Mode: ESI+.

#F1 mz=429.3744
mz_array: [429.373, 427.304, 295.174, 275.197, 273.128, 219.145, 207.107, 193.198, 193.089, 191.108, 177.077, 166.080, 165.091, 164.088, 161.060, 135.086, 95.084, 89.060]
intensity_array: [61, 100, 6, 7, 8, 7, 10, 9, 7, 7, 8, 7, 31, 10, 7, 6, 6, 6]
Fragments with one fitting formula: 95.084 C7H11+, 89.060 C4H9O2+. Retention 581 s.

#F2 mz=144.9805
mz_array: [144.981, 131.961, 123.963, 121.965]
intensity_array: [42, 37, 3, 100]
Reads as inorganic or metal-containing ion. Retention 582 s.

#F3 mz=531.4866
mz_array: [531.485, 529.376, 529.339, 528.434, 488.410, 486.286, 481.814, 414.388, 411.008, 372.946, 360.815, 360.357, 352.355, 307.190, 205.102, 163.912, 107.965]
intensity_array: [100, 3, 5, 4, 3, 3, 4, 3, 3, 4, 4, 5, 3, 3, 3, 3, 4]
Tentative composition C32H64N2NaO2+. Another ion of the same compound would help confirm this. Retention 582 s.

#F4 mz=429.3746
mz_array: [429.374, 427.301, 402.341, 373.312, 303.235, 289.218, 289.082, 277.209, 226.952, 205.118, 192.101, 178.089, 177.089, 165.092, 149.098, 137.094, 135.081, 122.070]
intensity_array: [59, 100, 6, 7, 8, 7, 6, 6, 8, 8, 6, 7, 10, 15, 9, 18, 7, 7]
Fragments with one fitting formula: 122.070 C6H8N3+. Retention 582 s.

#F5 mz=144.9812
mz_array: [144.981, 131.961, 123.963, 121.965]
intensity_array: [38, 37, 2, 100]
Reads as inorganic or metal-containing ion. Retention 583 s.

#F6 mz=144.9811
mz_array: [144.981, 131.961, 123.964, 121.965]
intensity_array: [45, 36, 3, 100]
Reads as inorganic or metal-containing ion. Retention 584 s.

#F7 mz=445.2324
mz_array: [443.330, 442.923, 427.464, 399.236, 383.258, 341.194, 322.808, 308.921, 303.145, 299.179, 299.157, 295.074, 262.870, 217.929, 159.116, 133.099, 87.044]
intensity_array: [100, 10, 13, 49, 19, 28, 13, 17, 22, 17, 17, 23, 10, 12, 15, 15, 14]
Fragments with one fitting formula: 159.116 C12H15+, 87.044 C4H7O2+. Retention 589 s.

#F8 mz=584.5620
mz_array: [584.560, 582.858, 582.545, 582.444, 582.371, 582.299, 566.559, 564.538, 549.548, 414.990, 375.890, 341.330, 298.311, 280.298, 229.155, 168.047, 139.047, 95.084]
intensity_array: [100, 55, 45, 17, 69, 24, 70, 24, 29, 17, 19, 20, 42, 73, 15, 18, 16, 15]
Tentative composition C36H74NO4+. Retention 591 s.

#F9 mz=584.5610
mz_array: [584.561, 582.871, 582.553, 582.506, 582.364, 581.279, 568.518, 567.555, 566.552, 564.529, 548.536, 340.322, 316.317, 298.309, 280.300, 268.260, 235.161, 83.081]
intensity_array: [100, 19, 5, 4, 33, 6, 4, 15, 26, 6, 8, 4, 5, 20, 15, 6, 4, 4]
Composition C36H74NO4+; not identified further. Retention 592 s.

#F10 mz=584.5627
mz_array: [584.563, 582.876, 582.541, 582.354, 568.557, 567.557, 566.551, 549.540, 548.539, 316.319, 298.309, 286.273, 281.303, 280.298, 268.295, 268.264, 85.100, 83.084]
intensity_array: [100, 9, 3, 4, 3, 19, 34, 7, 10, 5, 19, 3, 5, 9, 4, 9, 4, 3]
Losses from the precursor: 2 H2O to 548.539. Fragments with one fitting formula: 85.100 C6H13+. Retention 593 s.

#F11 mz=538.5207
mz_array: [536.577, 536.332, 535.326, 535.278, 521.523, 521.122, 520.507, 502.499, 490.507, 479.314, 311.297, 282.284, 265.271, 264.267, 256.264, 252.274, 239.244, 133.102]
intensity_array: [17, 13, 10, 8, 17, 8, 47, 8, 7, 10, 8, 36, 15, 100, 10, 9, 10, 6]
A weak lead: Cer 34:1;O2, C34H67NO3, [M+H]+. Retention 593 s.
Peak assignments: 264.267: C18H34N+ | 520.507: C34H66NO2+ loss of H2O

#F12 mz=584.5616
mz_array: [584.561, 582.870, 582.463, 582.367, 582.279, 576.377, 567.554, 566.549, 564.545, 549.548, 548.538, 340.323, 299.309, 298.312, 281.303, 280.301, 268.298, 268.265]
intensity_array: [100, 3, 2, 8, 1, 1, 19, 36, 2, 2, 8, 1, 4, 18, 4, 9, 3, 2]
Likely formula C36H73NO4 ([M+H]+, ion C36H74NO4+). This scan alone may not settle the call. Retention 594 s.
Peak assignments: 268.298: C18H38N+ | 548.538: C36H70NO2+ loss of 2 H2O | 566.549: C36H72NO3+ loss of H2O | 584.561: precursor

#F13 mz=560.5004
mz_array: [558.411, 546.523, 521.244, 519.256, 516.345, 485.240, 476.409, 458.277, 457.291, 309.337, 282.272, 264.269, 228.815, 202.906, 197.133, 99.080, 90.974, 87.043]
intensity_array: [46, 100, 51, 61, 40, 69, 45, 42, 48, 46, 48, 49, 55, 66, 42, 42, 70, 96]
Composition C34H67NNaO3+; not identified further. Another ion of the same compound would help confirm this. Retention 596 s.

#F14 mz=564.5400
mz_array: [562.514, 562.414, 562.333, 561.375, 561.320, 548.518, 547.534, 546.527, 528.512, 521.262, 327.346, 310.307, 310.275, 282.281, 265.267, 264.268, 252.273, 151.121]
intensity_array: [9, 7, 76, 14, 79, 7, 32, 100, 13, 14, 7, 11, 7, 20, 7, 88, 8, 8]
Losses from the precursor: H2O to 546.527. Retention 602 s.

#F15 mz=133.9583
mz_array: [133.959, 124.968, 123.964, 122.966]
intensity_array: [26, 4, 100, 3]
Reads as inorganic or metal-containing ion. Retention 602 s.

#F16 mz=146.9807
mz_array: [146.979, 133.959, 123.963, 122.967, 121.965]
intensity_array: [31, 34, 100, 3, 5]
Reads as inorganic or metal-containing ion. Retention 608 s.

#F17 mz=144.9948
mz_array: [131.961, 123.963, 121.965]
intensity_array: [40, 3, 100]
Reads as inorganic or metal-containing ion. Retention 613 s.

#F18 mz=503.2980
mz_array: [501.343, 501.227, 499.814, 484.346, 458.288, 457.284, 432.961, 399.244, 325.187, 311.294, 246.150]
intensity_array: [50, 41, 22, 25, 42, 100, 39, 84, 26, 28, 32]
Likely formula C27H44O7 ([M+Na]+, ion C27H44NaO7+). Retention 614 s.

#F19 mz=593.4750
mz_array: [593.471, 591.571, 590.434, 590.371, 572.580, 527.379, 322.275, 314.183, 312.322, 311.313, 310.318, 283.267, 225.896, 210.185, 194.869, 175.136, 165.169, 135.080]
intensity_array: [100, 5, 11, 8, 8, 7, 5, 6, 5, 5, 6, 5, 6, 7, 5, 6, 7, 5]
Tentative composition C36H65O6+. This scan alone may not settle the call. Retention 615 s.

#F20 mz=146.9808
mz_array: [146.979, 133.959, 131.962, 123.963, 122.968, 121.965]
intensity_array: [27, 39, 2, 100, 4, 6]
Reads as inorganic or metal-containing ion. Retention 616 s.

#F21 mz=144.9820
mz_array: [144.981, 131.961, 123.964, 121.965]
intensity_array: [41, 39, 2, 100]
Reads as inorganic or metal-containing ion. Retention 617 s.

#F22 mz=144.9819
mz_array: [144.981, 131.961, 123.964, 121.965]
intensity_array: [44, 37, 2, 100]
Reads as inorganic or metal-containing ion. Retention 618 s.

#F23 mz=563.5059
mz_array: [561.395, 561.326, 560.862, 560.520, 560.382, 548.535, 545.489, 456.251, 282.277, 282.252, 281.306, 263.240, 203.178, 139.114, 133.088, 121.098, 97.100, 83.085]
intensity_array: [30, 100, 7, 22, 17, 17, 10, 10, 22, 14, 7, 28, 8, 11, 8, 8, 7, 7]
Fragments with one fitting formula: 97.100 C7H13+, 83.085 C6H11+. Retention 618 s.

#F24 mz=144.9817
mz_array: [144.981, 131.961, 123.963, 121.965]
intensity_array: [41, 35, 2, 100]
Reads as inorganic or metal-containing ion. Retention 618 s.

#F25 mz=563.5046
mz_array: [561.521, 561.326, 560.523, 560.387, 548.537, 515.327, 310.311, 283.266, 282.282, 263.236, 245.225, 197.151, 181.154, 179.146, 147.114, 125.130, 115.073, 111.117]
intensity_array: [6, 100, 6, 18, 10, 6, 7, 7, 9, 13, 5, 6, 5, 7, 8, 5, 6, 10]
Composition C36H67O4+; not identified further. This scan alone may not settle the call. Much of the strong signal is not assigned to this ion. Retention 619 s.

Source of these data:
Species: Homo sapiens
MS platform: maXis
Study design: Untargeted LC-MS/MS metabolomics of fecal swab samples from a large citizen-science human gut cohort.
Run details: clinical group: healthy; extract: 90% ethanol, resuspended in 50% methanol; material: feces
Study: AmericanGut3K dataset
